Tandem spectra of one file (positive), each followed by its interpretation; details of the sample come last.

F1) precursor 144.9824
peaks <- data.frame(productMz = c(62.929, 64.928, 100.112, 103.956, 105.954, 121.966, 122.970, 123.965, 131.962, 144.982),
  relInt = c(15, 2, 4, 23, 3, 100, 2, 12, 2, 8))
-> Reads as inorganic or metal-containing ion. (p = 0.80). It comes off at 7.0 min.

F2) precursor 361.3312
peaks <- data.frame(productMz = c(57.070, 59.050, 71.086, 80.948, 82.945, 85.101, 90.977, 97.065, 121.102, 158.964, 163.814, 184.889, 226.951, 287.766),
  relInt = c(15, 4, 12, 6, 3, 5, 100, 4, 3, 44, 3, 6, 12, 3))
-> Best ion formula, uncertain: C21H45O4+. Some main peaks are unassigned, so the spectrum may be mixed. It comes off at 7.1 min.

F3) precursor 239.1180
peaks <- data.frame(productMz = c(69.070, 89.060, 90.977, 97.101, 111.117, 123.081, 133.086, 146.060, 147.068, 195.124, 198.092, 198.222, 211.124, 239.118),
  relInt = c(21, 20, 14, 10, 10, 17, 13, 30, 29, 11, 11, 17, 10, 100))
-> Best ion formula, uncertain: C15H15N2O+. A better scan would help confirm this. (p = 0.85). It comes off at 7.1 min.
Peak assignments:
69.070 = C5H9+ (C10H6N2O lost)
123.081 = C8H11O+ (C7H4N2 lost)
146.060 = C9H8NO+ (C6H7N lost)
147.068 = C9H9NO+•
198.092 = C13H12NO+ (C2H3N lost)
211.124 = C14H15N2+ (CO lost)
239.118 = C15H15N2O+ precursor

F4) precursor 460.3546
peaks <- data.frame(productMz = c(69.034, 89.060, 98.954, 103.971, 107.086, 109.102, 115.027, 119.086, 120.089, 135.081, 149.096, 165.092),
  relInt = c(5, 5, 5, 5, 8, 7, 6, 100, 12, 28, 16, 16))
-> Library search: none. Formula candidates: C25H51NO4P+, score 0.27; C27H46N3O3+, score 0.19. By mass alone: 165.092 C10H13O2+, 149.096 C10H13O+, 135.081 C9H11O+, 119.086 C9H11+, 109.102 C8H13+, 107.086 C8H11+, 69.034 C4H5O+. It comes off at 7.1 min.

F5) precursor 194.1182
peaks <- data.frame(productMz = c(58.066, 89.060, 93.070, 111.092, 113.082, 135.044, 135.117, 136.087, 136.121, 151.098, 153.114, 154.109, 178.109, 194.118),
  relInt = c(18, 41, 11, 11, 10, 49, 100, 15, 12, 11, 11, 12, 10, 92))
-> Best ion formula, uncertain: C11H16NO2+. A better scan would help confirm this. (p = 0.74). It comes off at 7.1 min.
Peak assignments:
58.066 = C3H8N+ (C8H8O2 lost)
93.070 = C7H9+ (C4H7NO2 lost)
135.044 = C8H7O2+ (C3H9N lost)
135.117 = C10H15+ (CHNO2 lost)
194.118 = C11H16NO2+ precursor
Chance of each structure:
(3-carboxyphenyl)methyl-trimethylazanium, C[N+](C)(C)Cc1cccc(C(=O)O)c1 as [M]+: 21%
(4-carboxyphenyl)methyl-trimethylazanium, C[N+](C)(C)Cc1ccc(C(=O)O)cc1 as [M]+: 11%
1,3-Benzodioxolylbutanamine, CCC(N)Cc1ccc2c(c1)OCO2 as [M+H]+: 5%
other: 63%

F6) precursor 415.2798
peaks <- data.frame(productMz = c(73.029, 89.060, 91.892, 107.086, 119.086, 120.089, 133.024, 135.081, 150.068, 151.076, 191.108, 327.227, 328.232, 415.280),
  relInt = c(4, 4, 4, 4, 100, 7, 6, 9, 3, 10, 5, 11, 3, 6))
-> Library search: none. Formula candidates: C21H39N2O6+, score 0.15. By mass alone: 151.076 C9H11O2+, 135.081 C9H11O+, 119.086 C9H11+. It comes off at 7.1 min.

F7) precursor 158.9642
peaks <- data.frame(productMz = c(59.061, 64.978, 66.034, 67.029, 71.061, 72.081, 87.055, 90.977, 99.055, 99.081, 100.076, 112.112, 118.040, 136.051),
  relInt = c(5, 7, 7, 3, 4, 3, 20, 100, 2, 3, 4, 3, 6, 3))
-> Reads as inorganic or metal-containing ion. A better scan would help confirm this. (p = 0.78). It comes off at 7.2 min.

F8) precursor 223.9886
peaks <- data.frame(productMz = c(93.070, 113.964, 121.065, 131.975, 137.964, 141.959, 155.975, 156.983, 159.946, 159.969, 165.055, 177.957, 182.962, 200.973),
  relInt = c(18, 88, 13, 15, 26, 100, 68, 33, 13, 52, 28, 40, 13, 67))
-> Reads as inorganic or metal-containing ion. (p = 0.80). It comes off at 7.2 min.

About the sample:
Organism or sample type: Homo sapiens
Instrument: Q Exactive
Study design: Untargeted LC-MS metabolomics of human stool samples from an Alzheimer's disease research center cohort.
Run details: material: stool
Dataset: U19 Stanford ADRC Samples
Keywords: metabolomics, stool samples
